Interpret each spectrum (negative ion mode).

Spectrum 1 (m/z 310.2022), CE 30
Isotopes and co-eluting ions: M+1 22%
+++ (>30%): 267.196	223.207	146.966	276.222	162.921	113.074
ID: Best ion formula, uncertain: C17H28NO4-. A better scan would help confirm this. Much of the strong signal is not assigned to this ion. Eluted at 26.1 min.

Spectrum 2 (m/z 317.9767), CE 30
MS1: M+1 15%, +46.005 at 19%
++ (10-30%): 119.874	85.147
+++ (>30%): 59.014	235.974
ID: Probably not a sample metabolite as such: salt cluster ion, C6H11NO8PNaK-. A better scan would help confirm this. (p = 0.93). Eluted at 26.1 min.

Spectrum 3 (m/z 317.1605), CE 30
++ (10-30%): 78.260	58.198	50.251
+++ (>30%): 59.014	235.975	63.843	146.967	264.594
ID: Best ion formula, uncertain: C15H25O7-. A better scan would help confirm this. Much of the strong signal is not assigned to this ion. The spectrum may be mixed. Eluted at 26.1 min.

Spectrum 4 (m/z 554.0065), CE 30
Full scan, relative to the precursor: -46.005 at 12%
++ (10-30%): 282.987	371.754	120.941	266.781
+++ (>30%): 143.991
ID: Likely inorganic or metal-containing ion. (p = 0.65). Eluted at 26.1 min.

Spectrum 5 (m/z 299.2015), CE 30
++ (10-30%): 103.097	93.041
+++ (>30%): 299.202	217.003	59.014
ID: Best ion formula, uncertain: C20H27O2-. A better scan would help confirm this. The spectrum may be mixed. Eluted at 26.1 min.

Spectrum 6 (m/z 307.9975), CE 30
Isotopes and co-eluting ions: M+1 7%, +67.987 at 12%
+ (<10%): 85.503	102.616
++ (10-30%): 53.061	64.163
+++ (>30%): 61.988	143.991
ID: Probably not a sample metabolite as such: salt cluster ion, C6H9NO9Na3-. (p = 0.96). Eluted at 26.1 min.

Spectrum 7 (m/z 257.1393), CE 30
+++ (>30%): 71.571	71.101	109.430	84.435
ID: Best ion formula, uncertain: C13H21O5-. A better scan would help confirm this. The spectrum may be mixed. Eluted at 26.1 min.

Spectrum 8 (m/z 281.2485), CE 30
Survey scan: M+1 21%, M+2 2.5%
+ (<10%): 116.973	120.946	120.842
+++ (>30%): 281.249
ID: Best ion formula, uncertain: C18H33O2-. A better scan would help confirm this. Eluted at 26.2 min.

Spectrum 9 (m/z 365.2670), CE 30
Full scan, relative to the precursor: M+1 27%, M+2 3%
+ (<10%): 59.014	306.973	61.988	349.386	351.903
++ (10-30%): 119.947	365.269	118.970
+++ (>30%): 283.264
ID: Best ion formula, uncertain: C20H38NaO4-. Another ion of the same compound would help confirm this. (p = 0.73). Eluted at 26.2 min.

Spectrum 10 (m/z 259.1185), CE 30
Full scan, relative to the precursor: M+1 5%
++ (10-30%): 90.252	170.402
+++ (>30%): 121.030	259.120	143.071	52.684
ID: Composition C12H19O6-; not identified further. A better scan would help confirm this. (p = 0.95). Eluted at 26.2 min.

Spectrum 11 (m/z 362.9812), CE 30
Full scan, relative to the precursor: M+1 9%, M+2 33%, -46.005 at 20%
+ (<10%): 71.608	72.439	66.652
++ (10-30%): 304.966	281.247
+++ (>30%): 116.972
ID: Probably not a sample metabolite as such: salt cluster ion, C8H12O8ClNa4-. A better scan would help confirm this. (p = 0.90). Eluted at 26.2 min.

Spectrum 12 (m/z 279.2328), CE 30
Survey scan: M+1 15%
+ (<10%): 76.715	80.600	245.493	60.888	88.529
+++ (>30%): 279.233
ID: Composition C18H31O2-; not identified further. A better scan would help confirm this. Eluted at 26.2 min.

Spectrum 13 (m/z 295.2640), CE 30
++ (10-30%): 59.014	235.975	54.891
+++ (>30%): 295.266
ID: Best ion formula, uncertain: C19H35O2-. A better scan would help confirm this. The spectrum may be mixed. Eluted at 26.2 min.

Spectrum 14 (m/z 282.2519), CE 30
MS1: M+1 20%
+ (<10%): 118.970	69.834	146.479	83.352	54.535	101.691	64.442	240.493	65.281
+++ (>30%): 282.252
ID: Best ion formula, uncertain: C18H33O2-. The selected precursor is its M+1 isotope peak. Eluted at 26.2 min.

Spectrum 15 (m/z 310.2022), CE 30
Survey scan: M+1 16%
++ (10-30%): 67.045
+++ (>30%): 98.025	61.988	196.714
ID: Best ion formula, uncertain: C17H28NO4-. (p = 0.64). Eluted at 26.2 min.

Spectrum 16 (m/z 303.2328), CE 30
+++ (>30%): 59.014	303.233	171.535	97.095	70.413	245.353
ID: Composition C20H31O2-; not identified further. A better scan would help confirm this. Much of the strong signal is not assigned to this ion. The spectrum may be mixed. Eluted at 26.2 min.

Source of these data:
Source: Caenorhabditis elegans
Mass spectrometer: Thermo Orbitrap ID-X Tribrid
Study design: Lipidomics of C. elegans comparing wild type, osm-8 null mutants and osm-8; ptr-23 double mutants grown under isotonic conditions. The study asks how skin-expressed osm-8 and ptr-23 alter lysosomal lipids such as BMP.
Sample metadata: medium: NGM plates with OP50, 51 mM NaCl; time: day 1 adult; method: negative mode lipidomics, C18; genotype: wild type; material: whole worms (day 1 adults)
Data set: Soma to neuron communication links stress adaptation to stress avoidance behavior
